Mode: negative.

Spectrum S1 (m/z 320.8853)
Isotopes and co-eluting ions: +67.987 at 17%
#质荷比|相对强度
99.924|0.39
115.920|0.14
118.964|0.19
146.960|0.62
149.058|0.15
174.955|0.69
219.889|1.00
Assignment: Likely inorganic or metal-containing ion. (p = 0.80). RT 3.0 min. Collision energy 40.

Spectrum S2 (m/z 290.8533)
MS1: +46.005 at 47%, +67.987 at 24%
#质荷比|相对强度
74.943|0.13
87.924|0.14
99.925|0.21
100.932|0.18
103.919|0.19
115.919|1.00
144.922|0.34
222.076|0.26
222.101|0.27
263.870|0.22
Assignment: Likely inorganic or metal-containing ion. (p = 0.80). RT 3.0 min. Collision energy 40.

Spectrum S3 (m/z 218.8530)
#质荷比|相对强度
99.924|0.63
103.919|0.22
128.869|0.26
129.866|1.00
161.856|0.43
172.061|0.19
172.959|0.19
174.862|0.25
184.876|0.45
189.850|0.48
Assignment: Likely inorganic or metal-containing ion. (p = 0.80) The spectrum may be mixed. RT 3.0 min. Collision energy 40.

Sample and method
Sample origin: Edwardsiella tarda
Mass spectrometer: Agilent 6470A
This injection: medium: M9 minimal medium; strain: ATCC 15947; material: Bacterial cells; treatment: control (no arginine); time: 5 h; sample source: Wild-type
Project: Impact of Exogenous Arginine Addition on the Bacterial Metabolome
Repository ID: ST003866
